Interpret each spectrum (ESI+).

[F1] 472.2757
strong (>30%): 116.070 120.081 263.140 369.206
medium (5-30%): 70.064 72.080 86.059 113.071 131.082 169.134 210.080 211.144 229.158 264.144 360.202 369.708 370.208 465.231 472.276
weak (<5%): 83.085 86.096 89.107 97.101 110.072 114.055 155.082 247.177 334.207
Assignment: Best ion formula, uncertain: C21H38N5O7+. This scan alone may not settle the call. It comes off at 3.2 min.
Peak formulas, by exact mass: 472.276: C21H38N5O7+ precursor; 263.140: C14H19N2O3+; 247.177: C10H23N4O3+; 229.158: C14H19N3+•; 211.144: C11H19N2O2+; 169.134: C9H17N2O+; 131.082: C5H11N2O2+; 116.070: C5H10NO2+; 114.055: C5H8NO2+; 113.071: C5H9N2O+; 110.072: C5H8N3+; 97.101: C7H13+; 89.107: C4H13N2+; 86.096: C5H12N+; 86.059: C4H8NO+; 83.085: C6H11+; 72.080: C4H10N+; 70.064: C4H8N+

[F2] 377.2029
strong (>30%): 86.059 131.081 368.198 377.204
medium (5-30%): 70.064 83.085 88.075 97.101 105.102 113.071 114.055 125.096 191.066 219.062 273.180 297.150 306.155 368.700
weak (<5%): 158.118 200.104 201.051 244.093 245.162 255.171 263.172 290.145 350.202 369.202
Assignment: Small ions: 158.118 C8H16NO2+, 131.081 C5H11N2O2+, 125.096 C8H13O+, 114.055 C5H8NO2+, 113.071 C5H9N2O+, 105.102 C4H13N2O+, 97.101 C7H13+, 88.075 C4H10NO+, 86.059 C4H8NO+, 83.085 C6H11+. It comes off at 3.1 min.

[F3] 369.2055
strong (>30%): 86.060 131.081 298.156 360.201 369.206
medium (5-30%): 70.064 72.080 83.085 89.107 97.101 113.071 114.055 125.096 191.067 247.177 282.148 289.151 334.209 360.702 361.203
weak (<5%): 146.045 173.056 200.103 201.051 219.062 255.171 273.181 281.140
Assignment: Small ions: 146.045 C5H8NO4+, 131.081 C5H11N2O2+, 125.096 C8H13O+, 114.055 C5H8NO2+, 113.071 C5H9N2O+, 97.101 C7H13+, 89.107 C4H13N2+, 86.060 C4H8NO+, 83.085 C6H11+, 72.080 C4H10N+. It comes off at 3.3 min.

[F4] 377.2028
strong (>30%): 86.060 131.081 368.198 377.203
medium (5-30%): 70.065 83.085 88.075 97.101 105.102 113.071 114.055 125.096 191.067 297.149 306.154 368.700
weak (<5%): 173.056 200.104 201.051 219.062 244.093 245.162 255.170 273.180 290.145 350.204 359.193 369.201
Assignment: Small ions: 173.056 C6H9N2O4+, 131.081 C5H11N2O2+, 125.096 C8H13O+, 114.055 C5H8NO2+, 113.071 C5H9N2O+, 105.102 C4H13N2O+, 97.101 C7H13+, 88.075 C4H10NO+, 86.060 C4H8NO+, 83.085 C6H11+, 70.065 C4H8N+. Possible markers: 70.065 (proline immonium). It comes off at 3.3 min.

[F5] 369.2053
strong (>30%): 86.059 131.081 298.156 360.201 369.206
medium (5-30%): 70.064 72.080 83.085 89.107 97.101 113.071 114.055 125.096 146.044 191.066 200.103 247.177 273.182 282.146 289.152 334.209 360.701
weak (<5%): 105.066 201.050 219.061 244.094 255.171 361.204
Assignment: Small ions: 131.081 C5H11N2O2+, 125.096 C8H13O+, 114.055 C5H8NO2+, 113.071 C5H9N2O+, 105.066 C3H9N2O2+, 97.101 C7H13+, 89.107 C4H13N2+, 86.059 C4H8NO+, 83.085 C6H11+. It comes off at 3.1 min.

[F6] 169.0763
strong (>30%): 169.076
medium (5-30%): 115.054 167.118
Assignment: Tentatively Norharman, c1ccc2c(c1)[nH]c1cnccc12 or a related isomer (C11H8N2, [M+H]+). It comes off at 3.1 min.
Chance of each structure for C11H8N2 [M+H]+: Norharman, c1ccc2c(c1)[nH]c1cnccc12: 33%; 5-Carboline, c1ccc2c(c1)[nH]c1ccncc12: 5%; Carboline, c1ccc2c(c1)[nH]c1ncccc12: 4%; not listed: 58%
Peak formulas, by exact mass: 169.076: C11H9N2+ precursor; 115.054: C9H7+ loss of C2H2N2

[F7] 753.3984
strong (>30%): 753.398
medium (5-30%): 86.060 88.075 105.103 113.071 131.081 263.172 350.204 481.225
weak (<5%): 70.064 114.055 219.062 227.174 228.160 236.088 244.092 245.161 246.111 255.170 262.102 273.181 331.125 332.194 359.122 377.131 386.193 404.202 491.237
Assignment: Small ions: 131.081 C5H11N2O2+, 114.055 C5H8NO2+, 113.071 C5H9N2O+, 105.103 C4H13N2O+, 88.075 C4H10NO+, 86.060 C4H8NO+. It comes off at 3.3 min.

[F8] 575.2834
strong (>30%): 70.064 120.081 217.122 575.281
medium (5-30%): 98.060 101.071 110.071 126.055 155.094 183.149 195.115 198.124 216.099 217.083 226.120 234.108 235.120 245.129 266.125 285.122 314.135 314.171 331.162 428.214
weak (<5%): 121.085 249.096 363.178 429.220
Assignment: Tentatively NC(=O)CCC(NC(=O)C1CCCN1C(=O)C1CCCN1C(=O)C(N)Cc1ccccc1)C(=O)NC(CO)C(=O)O or a related isomer (C27H38N6O8, [M+H]+). It comes off at 3.1 min.
Chance of each structure for C27H38N6O8 [M+H]+: NC(=O)CCC(NC(=O)C1CCCN1C(=O)C1CCCN1C(=O)C(N)Cc1ccccc1)C(=O)NC(CO)C(=O)O: 64%; not listed: 36%
Peak formulas, by exact mass: 575.281: C27H39N6O8+ precursor; 428.214: C18H30N5O7+; 314.171: C14H24N3O5+; 314.135: C13H20N3O6+; 285.122: C14H15N5O2+•; 266.125: C11H16N5O3+; 245.129: C14H17N2O2+; 235.120: C13H17NO3+•; 234.108: C8H16N3O5+; 226.120: C12H18O4+•; 217.122: C14H17O2+; 198.124: C9H16N3O2+; 183.149: C10H19N2O+; 155.094: C6H11N4O+; 126.055: C6H8NO2+; 110.071: C5H8N3+; 101.071: C4H9N2O+; 98.060: C5H8NO+; 70.064: C4H8N+

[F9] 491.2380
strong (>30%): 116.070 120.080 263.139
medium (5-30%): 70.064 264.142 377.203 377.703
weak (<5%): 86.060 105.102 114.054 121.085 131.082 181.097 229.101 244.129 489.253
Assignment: Small ions: 116.070 C5H10NO2+. It comes off at 3.0 min.

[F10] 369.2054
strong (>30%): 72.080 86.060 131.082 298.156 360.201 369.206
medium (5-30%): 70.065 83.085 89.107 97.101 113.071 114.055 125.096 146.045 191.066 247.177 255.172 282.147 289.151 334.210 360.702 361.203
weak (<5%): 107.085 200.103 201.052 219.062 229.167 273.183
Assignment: Small ions: 146.045 C5H8NO4+, 131.082 C5H11N2O2+, 125.096 C8H13O+, 114.055 C5H8NO2+, 113.071 C5H9N2O+, 107.085 C8H11+, 97.101 C7H13+, 89.107 C4H13N2+, 86.060 C4H8NO+, 83.085 C6H11+, 70.065 C4H8N+. Possible markers: 70.065 (proline immonium). It comes off at 3.1 min.

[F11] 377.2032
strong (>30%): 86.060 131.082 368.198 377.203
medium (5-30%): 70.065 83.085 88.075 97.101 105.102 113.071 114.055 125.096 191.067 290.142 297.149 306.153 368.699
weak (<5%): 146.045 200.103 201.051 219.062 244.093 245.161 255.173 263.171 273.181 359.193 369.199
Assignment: Small ions: 131.082 C5H11N2O2+, 125.096 C8H13O+, 114.055 C5H8NO2+, 113.071 C5H9N2O+, 105.102 C4H13N2O+, 97.101 C7H13+, 88.075 C4H10NO+, 86.060 C4H8NO+, 83.085 C6H11+, 70.065 C4H8N+. Possible markers: 70.065 (proline immonium). It comes off at 3.1 min.

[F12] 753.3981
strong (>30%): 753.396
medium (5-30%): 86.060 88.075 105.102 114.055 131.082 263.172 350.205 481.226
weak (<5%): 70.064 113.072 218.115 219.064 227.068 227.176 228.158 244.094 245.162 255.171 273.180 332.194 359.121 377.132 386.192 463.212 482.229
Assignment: Small ions: 131.082 C5H11N2O2+, 114.055 C5H8NO2+, 113.072 C5H9N2O+, 105.102 C4H13N2O+, 86.060 C4H8NO+. It comes off at 3.1 min.

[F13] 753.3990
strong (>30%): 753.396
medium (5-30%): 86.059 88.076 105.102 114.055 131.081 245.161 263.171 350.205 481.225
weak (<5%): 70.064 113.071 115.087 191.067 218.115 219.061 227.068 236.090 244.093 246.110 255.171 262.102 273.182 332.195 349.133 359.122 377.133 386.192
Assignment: Small ions: 131.081 C5H11N2O2+, 115.087 C5H11N2O+, 114.055 C5H8NO2+, 113.071 C5H9N2O+, 105.102 C4H13N2O+, 88.076 C4H10NO+. It comes off at 3.1 min.

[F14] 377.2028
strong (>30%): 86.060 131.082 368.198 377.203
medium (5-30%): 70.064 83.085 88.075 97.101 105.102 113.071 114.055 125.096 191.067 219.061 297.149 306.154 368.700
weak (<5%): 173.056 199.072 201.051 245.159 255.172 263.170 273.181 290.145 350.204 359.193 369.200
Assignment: Small ions: 131.082 C5H11N2O2+, 125.096 C8H13O+, 114.055 C5H8NO2+, 113.071 C5H9N2O+, 105.102 C4H13N2O+, 97.101 C7H13+, 88.075 C4H10NO+, 86.060 C4H8NO+. It comes off at 3.1 min.

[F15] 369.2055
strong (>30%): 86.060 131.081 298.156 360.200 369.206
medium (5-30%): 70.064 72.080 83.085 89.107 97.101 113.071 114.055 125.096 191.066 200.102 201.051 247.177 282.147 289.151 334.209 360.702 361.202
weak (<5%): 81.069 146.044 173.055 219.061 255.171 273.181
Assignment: Small ions: 131.081 C5H11N2O2+, 125.096 C8H13O+, 114.055 C5H8NO2+, 113.071 C5H9N2O+, 97.101 C7H13+, 89.107 C4H13N2+, 86.060 C4H8NO+, 83.085 C6H11+, 81.069 C6H9+. It comes off at 3.1 min.

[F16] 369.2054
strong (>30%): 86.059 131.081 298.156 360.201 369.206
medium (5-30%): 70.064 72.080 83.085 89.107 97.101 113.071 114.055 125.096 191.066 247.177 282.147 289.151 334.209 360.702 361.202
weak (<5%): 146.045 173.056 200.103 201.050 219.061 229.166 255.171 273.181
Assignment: Small ions: 146.045 C5H8NO4+, 131.081 C5H11N2O2+, 125.096 C8H13O+, 114.055 C5H8NO2+, 113.071 C5H9N2O+, 97.101 C7H13+, 89.107 C4H13N2+, 86.059 C4H8NO+, 83.085 C6H11+. It comes off at 3.3 min.

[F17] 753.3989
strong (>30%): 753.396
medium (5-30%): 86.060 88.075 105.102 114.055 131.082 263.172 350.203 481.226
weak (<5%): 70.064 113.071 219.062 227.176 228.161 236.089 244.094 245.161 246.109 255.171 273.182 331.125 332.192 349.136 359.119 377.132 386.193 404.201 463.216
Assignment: Small ions: 131.082 C5H11N2O2+, 114.055 C5H8NO2+, 113.071 C5H9N2O+, 105.102 C4H13N2O+, 88.075 C4H10NO+, 86.060 C4H8NO+, 70.064 C4H8N+. Possible markers: 70.064 (proline immonium). It comes off at 3.3 min.

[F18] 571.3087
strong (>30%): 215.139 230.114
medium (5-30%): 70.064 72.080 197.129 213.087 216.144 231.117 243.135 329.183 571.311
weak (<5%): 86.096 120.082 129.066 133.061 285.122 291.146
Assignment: Tentatively CCC(C)C(NC(=O)C(N)CCC(=O)O)C(=O)NC(C(=O)N1CCCC1C(=O)NC(CC(N)=O)C(=O)O)C(C)C or a related isomer (C25H42N6O9, [M+H]+). This scan alone may not settle the call. It comes off at 3.0 min.
Chance of each structure for C25H42N6O9 [M+H]+: CCC(C)C(NC(=O)C(N)CCC(=O)O)C(=O)NC(C(=O)N1CCCC1C(=O)NC(CC(N)=O)C(=O)O)C(C)C: 35%; not listed: 65%
Peak formulas, by exact mass: 571.311: C25H43N6O9+ precursor; 243.135: C12H15N6+; 230.114: C9H16N3O4+; 215.139: C10H19N2O3+; 213.087: C9H13N2O4+; 197.129: C10H17N2O2+; 133.061: C4H9N2O3+; 72.080: C4H10N+; 70.064: C4H8N+

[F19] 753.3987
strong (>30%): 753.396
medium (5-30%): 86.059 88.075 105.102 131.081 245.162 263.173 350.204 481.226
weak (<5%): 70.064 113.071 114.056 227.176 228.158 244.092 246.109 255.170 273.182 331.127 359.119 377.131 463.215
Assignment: Small ions: 131.081 C5H11N2O2+, 113.071 C5H9N2O+, 105.102 C4H13N2O+, 86.059 C4H8NO+. It comes off at 3.0 min.

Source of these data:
Organism: Burkholderia
Mass spectrometer: impact
Extract: solid-phase extraction
Time: 48 h
Strain: Burkholderia dolosa AU0645
Medium: LB
Study: Burkholderia trimethoprim LB
